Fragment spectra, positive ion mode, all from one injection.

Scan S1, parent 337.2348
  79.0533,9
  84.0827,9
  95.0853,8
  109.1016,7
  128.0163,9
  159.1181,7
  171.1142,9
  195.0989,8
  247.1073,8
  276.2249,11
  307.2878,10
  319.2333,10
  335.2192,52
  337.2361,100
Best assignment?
By mass alone: 95.0853 C7H11+, 79.0533 C6H7+. It comes off at 4.1 min.

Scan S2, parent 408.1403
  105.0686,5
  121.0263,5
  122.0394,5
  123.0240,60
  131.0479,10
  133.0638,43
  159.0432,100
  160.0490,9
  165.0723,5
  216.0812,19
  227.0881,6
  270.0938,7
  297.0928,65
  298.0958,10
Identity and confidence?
Likely formula C24H19F2NO3 ([M+H]+, ion C24H20F2NO3+). Class: Organooxygen compounds. It comes off at 4.2 min.
Possible structures for C24H19F2NO3 [M+H]+ (probability): O=C(CCC1C(=O)N(c2ccc(F)cc2)C1c1ccc(O)cc1)c1ccc(F)cc1, p=46%; O=C(CCC1C(=O)N(c2ccccc2F)C1c1ccc(O)cc1)c1ccc(F)cc1, p=4%; O=C(CCC1C(=O)N(c2ccc(F)cc2)C1c1ccccc1O)c1ccc(F)cc1, p=4%; something else, p=46%
Peak formulas, by exact mass: m/z 105.0686 C8H9+; m/z 122.0394 C7H5FN+; m/z 131.0479 C9H7O+; m/z 133.0638 C9H9O+; m/z 159.0432 C10H7O2+; m/z 165.0723 C7H11F2O2+; m/z 216.0812 C13H11FNO+; m/z 270.0938 C13H14F2NO3+; m/z 297.0928 C21H12FN+•

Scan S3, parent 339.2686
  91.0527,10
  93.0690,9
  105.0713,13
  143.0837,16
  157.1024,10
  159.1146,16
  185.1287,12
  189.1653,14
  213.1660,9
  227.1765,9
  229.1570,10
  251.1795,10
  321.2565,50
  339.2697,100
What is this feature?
Precursor loses H2O to 321.2565. By mass alone: 93.0690 C7H9+. It comes off at 4.3 min.

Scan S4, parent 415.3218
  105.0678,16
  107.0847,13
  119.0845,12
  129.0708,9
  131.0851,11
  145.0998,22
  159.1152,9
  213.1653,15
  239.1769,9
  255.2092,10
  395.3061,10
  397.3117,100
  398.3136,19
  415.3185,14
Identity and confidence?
The ion is C27H43O3+. A better scan would help confirm this. It comes off at 4.3 min.

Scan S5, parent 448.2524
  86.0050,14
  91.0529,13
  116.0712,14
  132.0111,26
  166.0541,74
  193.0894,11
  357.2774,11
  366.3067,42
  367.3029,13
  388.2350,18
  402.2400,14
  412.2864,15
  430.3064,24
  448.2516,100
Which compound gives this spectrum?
No confident match or formula. It comes off at 4.3 min.

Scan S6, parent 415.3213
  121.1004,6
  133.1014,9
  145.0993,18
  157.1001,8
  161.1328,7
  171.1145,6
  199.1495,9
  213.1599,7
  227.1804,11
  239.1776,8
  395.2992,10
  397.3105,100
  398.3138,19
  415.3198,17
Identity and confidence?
The ion is C27H43O3+. It comes off at 4.3 min.

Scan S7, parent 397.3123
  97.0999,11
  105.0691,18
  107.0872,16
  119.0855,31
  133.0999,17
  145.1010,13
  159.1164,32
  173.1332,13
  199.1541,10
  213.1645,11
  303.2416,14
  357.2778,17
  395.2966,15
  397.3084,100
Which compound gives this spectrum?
By mass alone: 159.1164 C12H15+, 145.1010 C11H13+, 119.0855 C9H11+, 105.0691 C8H9+. It comes off at 4.3 min.

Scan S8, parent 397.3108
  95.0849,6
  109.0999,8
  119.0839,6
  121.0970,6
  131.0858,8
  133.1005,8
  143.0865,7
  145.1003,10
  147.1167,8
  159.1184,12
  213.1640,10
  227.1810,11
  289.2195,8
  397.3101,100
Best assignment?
The ion is C27H41O2+. A better scan would help confirm this. It comes off at 4.3 min.

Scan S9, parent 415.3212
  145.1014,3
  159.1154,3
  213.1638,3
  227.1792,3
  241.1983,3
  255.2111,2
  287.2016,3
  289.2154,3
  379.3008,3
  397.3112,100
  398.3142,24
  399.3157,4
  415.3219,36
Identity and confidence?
The ion is C27H43O3+. A better scan would help confirm this. It comes off at 4.3 min.

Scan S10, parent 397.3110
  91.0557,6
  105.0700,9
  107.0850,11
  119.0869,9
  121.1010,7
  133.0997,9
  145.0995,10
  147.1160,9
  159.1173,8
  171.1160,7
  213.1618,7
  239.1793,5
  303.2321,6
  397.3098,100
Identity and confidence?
The ion is C27H41O2+. It comes off at 4.3 min.

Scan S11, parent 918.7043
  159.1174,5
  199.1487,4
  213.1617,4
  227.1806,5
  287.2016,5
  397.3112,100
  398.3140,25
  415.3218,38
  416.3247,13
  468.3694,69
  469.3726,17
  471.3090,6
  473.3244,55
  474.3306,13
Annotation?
Tentative composition C54H96NO10+. Another ion of the same compound would help confirm this. It comes off at 4.3 min.

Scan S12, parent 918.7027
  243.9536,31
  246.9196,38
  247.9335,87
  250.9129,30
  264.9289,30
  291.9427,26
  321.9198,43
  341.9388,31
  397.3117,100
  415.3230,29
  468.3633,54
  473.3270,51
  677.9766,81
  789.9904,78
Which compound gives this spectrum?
Tentative composition C54H96NO10+. Another ion of the same compound would help confirm this. Much of the strong signal is not assigned to this ion. It comes off at 4.4 min.

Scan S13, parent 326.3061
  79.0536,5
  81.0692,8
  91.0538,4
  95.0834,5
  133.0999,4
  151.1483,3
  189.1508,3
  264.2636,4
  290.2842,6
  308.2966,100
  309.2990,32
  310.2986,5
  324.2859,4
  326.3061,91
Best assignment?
Tentative composition C20H40NO2+. It comes off at 4.4 min.

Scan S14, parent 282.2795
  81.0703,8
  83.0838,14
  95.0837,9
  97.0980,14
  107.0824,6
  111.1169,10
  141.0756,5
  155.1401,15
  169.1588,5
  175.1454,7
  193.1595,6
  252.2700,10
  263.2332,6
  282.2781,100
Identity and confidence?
Tentative composition C18H36NO+. It comes off at 4.4 min.

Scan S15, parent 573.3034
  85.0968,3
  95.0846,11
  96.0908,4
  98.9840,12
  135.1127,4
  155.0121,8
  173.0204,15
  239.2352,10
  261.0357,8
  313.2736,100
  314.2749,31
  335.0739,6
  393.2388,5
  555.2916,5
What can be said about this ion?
Likely the lipid LPI 16:0 (C25H49O12P, [M+H]+). It comes off at 4.5 min.
Peak formulas, by exact mass: m/z 95.0846 C7H11+; m/z 98.9840 H4O4P+; m/z 173.0204 C3H10O6P+; m/z 239.2352 C16H31O+; m/z 261.0357 C6H14O9P+; m/z 313.2736 C19H37O3+; m/z 335.0739 C9H20O11P+; m/z 393.2388 C19H38O6P+; m/z 555.2916 C25H48O11P+ (loss of H2O)

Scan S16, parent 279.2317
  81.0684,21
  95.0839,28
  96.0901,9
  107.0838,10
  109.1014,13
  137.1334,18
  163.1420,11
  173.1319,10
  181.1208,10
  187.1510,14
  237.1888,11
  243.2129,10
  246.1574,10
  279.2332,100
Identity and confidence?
By mass alone: 109.1014 C8H13+. It comes off at 4.5 min.

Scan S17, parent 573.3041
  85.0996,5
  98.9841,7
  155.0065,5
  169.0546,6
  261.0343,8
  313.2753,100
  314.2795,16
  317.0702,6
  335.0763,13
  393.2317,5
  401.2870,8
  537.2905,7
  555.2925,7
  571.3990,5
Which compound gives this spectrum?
The ion is C25H50O12P+. A better scan would help confirm this. It comes off at 4.5 min.

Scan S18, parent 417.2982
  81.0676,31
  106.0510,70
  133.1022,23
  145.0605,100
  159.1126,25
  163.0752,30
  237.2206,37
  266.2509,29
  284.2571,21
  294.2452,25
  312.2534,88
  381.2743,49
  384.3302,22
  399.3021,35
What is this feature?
By mass alone: 159.1126 C7H15N2O2+, 145.0605 C5H9N2O3+. It comes off at 4.5 min.

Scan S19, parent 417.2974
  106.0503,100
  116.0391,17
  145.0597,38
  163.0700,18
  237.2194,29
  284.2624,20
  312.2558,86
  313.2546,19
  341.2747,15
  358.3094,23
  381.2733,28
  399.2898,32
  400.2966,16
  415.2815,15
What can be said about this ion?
Tentative composition C21H41N2O6+. A better scan would help confirm this. It comes off at 4.5 min.

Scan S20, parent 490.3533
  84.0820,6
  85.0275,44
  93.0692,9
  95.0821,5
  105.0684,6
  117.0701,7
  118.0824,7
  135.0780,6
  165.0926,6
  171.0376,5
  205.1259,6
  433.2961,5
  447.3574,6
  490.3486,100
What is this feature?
Tentative composition C29H48NO5+. It comes off at 4.6 min.

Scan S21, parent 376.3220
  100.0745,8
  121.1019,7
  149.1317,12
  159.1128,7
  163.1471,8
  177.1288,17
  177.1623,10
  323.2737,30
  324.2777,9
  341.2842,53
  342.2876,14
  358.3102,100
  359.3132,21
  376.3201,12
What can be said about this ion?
Tentatively CC(CCC(N)=O)C1CCC2C3CCC4CC(O)CCC4(C)C3CCC12C or a related isomer (C24H41NO2, [M+H]+). It comes off at 4.6 min.

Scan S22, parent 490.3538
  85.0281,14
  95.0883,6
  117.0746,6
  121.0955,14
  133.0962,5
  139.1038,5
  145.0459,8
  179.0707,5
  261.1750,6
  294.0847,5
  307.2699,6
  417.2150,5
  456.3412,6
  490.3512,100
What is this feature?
Tentative composition C29H48NO5+. A better scan would help confirm this. It comes off at 4.6 min.

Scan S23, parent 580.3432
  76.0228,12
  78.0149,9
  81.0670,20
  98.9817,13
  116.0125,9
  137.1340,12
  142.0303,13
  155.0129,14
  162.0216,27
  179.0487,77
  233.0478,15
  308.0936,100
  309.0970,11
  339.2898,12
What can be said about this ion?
Tentatively CC(C)=CCCC(C)=CCCC(C)=CCCC(C)=CCSCC(NC(=O)CCC(N)C(=O)O)C(=O)NCC(=O)O or a related isomer (C30H49N3O6S, [M+H]+). A better scan would help confirm this. It comes off at 4.7 min.
Possible structures for C30H49N3O6S [M+H]+ (probability): CC(C)=CCCC(C)=CCCC(C)=CCCC(C)=CCSCC(NC(=O)CCC(N)C(=O)O)C(=O)NCC(=O)O, p=57%; CC(C)=CCCC(C)=CCCC(C)=CCCC(C)=CCNC(CCC(=O)NC(CS)C(=O)NCC(=O)O)C(=O)O, p=7%; something else, p=36%
Peak formulas, by exact mass: m/z 162.0216 C5H8NO3S+; m/z 233.0478 C9H13O5S+; m/z 308.0936 C15H18NO4S+; m/z 339.2898 C24H37N+•

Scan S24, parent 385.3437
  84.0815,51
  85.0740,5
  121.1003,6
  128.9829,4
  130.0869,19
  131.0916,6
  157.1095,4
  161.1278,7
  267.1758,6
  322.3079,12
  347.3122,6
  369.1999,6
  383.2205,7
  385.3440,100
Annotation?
By mass alone: 161.1278 C7H17N2O2+, 121.1003 C9H13+. It comes off at 4.7 min.

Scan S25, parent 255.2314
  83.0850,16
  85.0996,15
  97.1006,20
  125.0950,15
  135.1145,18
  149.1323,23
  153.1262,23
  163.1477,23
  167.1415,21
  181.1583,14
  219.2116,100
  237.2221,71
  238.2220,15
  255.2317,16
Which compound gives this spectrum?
The ion is C16H31O2+. A better scan would help confirm this. It comes off at 4.7 min.

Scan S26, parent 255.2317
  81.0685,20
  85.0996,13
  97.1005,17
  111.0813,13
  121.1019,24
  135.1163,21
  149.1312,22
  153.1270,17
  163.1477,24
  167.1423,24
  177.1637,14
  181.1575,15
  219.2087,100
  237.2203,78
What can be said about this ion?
The ion is C16H31O2+. A better scan would help confirm this. It comes off at 4.7 min.

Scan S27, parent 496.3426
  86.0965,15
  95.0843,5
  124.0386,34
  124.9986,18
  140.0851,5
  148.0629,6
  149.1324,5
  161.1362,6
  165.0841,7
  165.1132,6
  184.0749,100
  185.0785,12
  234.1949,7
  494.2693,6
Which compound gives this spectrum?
By mass alone: 149.1324 C11H17+, 124.0386 C6H6NO2+, 86.0965 C5H12N+. It comes off at 4.7 min.

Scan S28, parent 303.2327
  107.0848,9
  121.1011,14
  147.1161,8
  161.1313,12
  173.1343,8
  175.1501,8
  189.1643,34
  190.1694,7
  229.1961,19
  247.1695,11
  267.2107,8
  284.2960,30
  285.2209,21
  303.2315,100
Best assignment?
The ion is C20H31O2+. It comes off at 4.7 min.

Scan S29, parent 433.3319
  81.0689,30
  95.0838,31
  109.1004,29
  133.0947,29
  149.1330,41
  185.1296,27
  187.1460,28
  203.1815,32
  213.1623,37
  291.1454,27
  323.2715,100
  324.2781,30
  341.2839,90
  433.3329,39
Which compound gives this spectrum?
The ion is C27H45O4+. Much of the strong signal is not assigned to this ion. It comes off at 4.8 min.

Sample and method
Source: Homo sapiens
Instrument: maXis
Extract: methanol-water (1:1)
Clinical group: healthy
Method: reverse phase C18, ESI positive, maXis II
Material: feces
Title: twin study
MassIVE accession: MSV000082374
